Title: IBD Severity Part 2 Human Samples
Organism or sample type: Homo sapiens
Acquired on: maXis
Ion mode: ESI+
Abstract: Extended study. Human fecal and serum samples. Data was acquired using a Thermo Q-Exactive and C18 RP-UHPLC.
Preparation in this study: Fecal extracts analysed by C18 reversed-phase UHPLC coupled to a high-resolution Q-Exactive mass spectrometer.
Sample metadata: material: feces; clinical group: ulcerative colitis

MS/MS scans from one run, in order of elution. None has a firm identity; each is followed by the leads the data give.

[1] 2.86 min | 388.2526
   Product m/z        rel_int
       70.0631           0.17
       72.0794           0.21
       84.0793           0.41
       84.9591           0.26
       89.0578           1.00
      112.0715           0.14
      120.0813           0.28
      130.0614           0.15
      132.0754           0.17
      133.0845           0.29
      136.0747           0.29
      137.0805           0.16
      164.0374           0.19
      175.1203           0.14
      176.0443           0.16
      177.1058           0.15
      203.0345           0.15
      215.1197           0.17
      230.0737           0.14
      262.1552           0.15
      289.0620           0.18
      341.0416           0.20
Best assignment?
Ion formula C16H38NO9+; adduct and structure open. This scan alone may not settle the call. Much of the strong signal is not assigned to this ion.

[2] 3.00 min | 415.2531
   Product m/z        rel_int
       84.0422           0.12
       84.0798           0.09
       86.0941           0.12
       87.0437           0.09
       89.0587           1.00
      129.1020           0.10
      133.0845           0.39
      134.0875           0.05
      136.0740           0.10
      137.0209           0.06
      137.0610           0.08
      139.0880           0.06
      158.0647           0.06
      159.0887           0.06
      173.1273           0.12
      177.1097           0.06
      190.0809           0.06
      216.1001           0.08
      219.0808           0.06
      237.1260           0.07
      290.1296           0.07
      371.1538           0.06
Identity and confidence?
[M+H]+ of C18H38O10, probably Nonaethylene glycol, OCCOCCOCCOCCOCCOCCOCCOCCOCCO. (p = 0.81).
Peak assignments: 87.0437 = C4H7O2+ | 89.0587 = C4H9O2+ | 133.0845 = C6H13O3+ | 177.1097 = C8H17O4+
Possible structures for C18H38O10 [M+H]+ (probability): Nonaethylene glycol, OCCOCCOCCOCCOCCOCCOCCOCCOCCO (0.81) | COCOCOCCCOCOCCCOCOCCCOCCOCCO (0.03) | none of these (0.16)

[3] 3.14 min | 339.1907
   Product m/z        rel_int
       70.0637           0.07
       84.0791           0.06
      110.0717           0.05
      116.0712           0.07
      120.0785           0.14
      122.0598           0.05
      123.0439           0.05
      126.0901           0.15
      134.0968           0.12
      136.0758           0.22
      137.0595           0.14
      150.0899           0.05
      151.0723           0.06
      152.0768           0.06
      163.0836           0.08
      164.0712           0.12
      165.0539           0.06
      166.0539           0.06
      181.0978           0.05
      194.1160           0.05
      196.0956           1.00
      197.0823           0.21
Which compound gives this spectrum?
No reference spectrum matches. Formula: undetermined. Small ions: 122.0598 C7H8NO+, 84.0791 C5H10N+, 70.0637 C4H8N+.

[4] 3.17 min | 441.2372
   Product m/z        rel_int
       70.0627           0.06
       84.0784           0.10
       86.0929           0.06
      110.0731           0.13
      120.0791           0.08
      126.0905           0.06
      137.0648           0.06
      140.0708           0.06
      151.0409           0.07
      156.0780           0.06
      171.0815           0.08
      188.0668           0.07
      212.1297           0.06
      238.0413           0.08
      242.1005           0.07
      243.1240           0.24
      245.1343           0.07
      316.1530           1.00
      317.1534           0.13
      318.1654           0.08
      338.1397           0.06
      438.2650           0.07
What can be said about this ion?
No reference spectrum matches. Formula: undetermined. Small ions: 126.0905 C7H12NO+, 120.0791 C8H10N+.

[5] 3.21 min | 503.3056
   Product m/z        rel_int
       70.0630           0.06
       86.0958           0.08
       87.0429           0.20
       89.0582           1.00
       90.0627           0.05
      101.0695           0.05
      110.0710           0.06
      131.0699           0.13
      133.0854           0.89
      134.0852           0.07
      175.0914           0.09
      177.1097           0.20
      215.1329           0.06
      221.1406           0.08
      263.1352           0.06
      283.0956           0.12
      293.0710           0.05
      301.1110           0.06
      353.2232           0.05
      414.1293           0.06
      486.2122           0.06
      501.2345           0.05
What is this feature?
[M+H]+ of C22H46O12, probably undecaethylene glycol, OCCOCCOCCOCCOCCOCCOCCOCCOCCOCCOCCO. Likely class: Organooxygen compounds. (p = 0.90).
Peak assignments: 87.0429 = C4H7O2+ | 89.0582 = C4H9O2+ | 131.0699 = C6H11O3+ | 133.0854 = C6H13O3+ | 177.1097 = C8H17O4+ | 301.1110 = C10H21O10+
Possible structures for C22H46O12 [M+H]+ (probability): undecaethylene glycol, OCCOCCOCCOCCOCCOCCOCCOCCOCCOCCOCCO (0.90) | none of these (0.10)

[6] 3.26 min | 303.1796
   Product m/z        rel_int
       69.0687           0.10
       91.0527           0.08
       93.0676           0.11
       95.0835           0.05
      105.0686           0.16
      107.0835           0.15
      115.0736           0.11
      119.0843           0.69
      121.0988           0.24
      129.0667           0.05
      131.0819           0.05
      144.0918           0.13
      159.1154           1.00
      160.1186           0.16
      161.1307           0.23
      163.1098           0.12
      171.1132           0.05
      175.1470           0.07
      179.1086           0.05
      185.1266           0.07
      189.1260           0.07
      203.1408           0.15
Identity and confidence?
Ion formula probably C15H27O6+. (p = 0.75).
Peak assignments: 69.0687 = C5H9+ | 91.0527 = C7H7+ | 105.0686 = C8H9+ loss of C7H18O6 | 107.0835 = C8H11+ loss of C7H16O6 | 115.0736 = C6H11O2+ loss of C9H16O4 | 119.0843 = C9H11+ loss of C6H16O6 | 144.0918 = C11H12+• | 159.1154 = C12H15+ loss of C3H12O6 | 161.1307 = C12H17+ loss of C3H10O6 | 163.1098 = C11H15O+ loss of C4H12O5 | 175.1470 = C13H19+ loss of C2H8O6 | 189.1260 = C13H17O+ loss of C2H10O5 | 203.1408 = C14H19O+ loss of CH8O5

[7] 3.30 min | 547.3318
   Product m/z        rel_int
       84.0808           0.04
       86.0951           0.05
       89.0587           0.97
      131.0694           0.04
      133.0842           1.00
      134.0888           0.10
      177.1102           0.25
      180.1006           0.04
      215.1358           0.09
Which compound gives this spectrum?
[M+H]+ of C24H50O13, probably dodecaethylene glycol, OCCOCCOCCOCCOCCOCCOCCOCCOCCOCCOCCOCCO. Likely class: Organooxygen compounds. (p = 0.79).
Peak assignments: 89.0587 = C4H9O2+ | 131.0694 = C6H11O3+ | 133.0842 = C6H13O3+ | 177.1102 = C8H17O4+
Possible structures for C24H50O13 [M+H]+ (probability): dodecaethylene glycol, OCCOCCOCCOCCOCCOCCOCCOCCOCCOCCOCCOCCO (0.79) | none of these (0.21)

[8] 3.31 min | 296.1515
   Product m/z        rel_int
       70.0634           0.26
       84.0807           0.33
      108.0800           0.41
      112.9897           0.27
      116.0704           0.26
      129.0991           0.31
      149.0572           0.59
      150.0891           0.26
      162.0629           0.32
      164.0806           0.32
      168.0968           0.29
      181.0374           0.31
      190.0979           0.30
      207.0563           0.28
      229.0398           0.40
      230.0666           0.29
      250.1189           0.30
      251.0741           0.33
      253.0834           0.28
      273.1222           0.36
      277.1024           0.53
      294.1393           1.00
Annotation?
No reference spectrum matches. Formula: undetermined. Small ions: 116.0704 C5H10NO2+, 108.0800 C7H10N+, 84.0807 C5H10N+.

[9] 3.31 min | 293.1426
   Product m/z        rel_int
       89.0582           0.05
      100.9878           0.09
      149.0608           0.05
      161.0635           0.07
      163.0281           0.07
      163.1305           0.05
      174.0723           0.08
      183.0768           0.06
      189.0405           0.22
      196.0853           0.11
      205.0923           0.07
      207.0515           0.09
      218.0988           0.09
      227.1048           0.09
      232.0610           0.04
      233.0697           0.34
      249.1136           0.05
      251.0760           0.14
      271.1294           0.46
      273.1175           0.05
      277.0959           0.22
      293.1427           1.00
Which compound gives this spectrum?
Likely calcium adduct ion: CaC15H25O3+. (p = 0.55)

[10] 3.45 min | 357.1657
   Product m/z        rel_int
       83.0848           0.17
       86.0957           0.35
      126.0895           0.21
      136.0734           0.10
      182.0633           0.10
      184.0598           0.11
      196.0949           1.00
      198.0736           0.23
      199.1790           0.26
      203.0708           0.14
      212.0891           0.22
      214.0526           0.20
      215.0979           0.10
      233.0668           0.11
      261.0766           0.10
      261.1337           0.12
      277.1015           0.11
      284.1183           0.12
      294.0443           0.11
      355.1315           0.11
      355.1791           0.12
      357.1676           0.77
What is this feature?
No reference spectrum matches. Formula: undetermined. Small ions: 86.0957 C5H12N+, 83.0848 C6H11+.

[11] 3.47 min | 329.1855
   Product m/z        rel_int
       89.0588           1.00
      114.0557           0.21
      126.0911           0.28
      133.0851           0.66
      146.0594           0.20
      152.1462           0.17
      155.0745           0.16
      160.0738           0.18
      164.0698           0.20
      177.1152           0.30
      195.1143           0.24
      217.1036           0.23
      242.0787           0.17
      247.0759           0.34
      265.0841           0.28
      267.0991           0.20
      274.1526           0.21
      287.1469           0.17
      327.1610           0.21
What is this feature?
Ion formula probably C19H25N2O3+. (p = 0.56).
Peak assignments: 126.0911 = C7H12NO+ | 146.0594 = C9H8NO+ loss of C10H17NO2 | 160.0738 = C10H10NO+ loss of C9H15NO2 | 164.0698 = C9H10NO2+ loss of C10H15NO | 195.1143 = C15H15+ loss of C4H10N2O3 | 242.0787 = C14H12NO3+ loss of C5H13N | 274.1526 = C17H22O3+•

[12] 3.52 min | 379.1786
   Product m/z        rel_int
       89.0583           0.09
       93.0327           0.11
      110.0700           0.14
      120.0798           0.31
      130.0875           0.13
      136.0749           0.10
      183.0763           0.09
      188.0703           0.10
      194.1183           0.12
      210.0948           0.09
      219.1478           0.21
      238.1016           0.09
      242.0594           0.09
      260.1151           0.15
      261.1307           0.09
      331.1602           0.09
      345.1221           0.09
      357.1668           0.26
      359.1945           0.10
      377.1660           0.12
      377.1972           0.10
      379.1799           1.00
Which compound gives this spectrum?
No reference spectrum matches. Formula: undetermined. Small ions: 136.0749 C8H10NO+, 120.0798 C8H10N+, 89.0583 C4H9O2+.

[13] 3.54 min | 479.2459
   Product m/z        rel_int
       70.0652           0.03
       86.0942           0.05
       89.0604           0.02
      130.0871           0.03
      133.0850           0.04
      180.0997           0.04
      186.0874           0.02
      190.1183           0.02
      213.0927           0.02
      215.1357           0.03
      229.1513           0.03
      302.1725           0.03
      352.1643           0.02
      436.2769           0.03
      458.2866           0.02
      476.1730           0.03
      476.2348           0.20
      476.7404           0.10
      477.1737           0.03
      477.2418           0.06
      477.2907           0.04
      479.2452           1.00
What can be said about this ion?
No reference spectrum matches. Formula: undetermined. Small ions: 133.0850 C6H13O3+, 70.0652 C4H8N+.

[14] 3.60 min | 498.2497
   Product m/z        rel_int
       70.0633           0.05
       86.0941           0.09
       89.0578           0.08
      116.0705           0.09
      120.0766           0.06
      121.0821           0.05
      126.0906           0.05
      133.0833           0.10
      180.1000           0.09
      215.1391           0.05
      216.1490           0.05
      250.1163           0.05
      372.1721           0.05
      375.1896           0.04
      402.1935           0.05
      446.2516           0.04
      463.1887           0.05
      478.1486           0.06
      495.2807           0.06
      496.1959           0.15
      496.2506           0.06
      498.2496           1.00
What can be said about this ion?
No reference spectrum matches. Formula: undetermined. Small ions: 126.0906 C7H12NO+, 89.0578 C4H9O2+.

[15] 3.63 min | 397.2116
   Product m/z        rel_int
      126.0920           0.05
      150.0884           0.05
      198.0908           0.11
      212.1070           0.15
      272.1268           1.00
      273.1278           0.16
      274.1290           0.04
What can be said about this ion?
Ion formula C23H29N2O4+; adduct and structure open. This scan alone may not settle the call. (p = 0.95).
Peak assignments: 272.1268 = C16H18NO3+ loss of C7H11NO

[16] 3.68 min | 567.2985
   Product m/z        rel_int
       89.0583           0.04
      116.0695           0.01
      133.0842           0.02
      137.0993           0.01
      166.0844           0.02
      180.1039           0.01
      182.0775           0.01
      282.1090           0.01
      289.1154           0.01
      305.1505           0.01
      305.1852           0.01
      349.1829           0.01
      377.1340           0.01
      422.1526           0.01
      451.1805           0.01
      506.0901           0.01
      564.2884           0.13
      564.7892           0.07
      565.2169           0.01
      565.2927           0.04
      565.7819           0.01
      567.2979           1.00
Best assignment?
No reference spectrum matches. Formula: undetermined. Small ions: 116.0695 C5H10NO2+, 89.0583 C4H9O2+.

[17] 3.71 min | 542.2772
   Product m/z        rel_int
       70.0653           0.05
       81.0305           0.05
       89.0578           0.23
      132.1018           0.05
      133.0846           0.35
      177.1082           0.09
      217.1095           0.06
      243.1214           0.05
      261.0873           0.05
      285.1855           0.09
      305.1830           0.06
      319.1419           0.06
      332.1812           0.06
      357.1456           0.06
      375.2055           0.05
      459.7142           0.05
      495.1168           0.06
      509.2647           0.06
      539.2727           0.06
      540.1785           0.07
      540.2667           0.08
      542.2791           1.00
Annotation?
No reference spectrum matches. Formula: undetermined. Small ions: 89.0578 C4H9O2+, 70.0653 C4H8N+.

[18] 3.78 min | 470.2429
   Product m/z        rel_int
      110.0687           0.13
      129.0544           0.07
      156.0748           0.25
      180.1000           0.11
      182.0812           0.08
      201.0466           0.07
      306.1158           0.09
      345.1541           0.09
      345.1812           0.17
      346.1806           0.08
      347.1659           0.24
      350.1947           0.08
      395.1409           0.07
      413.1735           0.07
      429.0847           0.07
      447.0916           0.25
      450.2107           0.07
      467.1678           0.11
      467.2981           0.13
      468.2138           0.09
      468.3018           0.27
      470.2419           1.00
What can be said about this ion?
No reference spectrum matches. Formula: undetermined. Small ions: 156.0748 C6H10N3O2+, 129.0544 C6H9O3+.

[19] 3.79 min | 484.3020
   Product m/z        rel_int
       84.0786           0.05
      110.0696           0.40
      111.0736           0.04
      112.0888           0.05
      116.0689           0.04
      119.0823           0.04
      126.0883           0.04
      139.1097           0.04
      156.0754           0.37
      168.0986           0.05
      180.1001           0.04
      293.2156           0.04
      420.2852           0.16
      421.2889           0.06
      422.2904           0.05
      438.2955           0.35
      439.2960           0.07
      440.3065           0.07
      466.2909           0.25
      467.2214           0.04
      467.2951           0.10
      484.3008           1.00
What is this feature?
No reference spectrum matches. Tentative formulas, best first: C25H38N7O3+ (score 0.11, explains 75%). Precursor loses CH2O2 to 438.2955, CH2O2 + H2O to 420.2852. Small ions: 116.0689 C5H10NO2+, 110.0696 C5H8N3+.

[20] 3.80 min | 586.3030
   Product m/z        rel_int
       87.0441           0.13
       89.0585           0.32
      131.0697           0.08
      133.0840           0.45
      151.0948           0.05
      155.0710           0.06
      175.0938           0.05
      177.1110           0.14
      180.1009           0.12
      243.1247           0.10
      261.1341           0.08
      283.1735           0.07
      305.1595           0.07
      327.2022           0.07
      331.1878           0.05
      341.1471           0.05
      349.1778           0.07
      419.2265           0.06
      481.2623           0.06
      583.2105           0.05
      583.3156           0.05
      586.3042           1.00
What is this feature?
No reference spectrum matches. Formula: undetermined. Small ions: 131.0697 C6H11O3+, 89.0585 C4H9O2+, 87.0441 C4H7O2+.

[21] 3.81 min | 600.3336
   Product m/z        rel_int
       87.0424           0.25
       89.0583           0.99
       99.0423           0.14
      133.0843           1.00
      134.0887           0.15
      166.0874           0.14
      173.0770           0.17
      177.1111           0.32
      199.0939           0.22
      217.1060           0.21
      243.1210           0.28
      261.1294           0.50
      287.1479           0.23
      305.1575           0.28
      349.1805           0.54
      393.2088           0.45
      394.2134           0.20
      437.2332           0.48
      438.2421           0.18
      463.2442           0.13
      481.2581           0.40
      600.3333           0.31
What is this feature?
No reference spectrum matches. Formula: undetermined. Small ions: 89.0583 C4H9O2+, 87.0424 C4H7O2+.

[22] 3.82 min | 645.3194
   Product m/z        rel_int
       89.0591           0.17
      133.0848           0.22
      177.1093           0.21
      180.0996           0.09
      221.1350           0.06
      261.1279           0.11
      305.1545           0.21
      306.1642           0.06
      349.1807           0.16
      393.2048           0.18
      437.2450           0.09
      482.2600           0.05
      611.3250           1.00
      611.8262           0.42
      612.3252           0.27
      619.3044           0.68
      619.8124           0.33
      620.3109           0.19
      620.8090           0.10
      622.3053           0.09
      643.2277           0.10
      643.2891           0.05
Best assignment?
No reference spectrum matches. Formula: undetermined. Precursor loses H2S to 611.3250. Small ions: 89.0591 C4H9O2+.
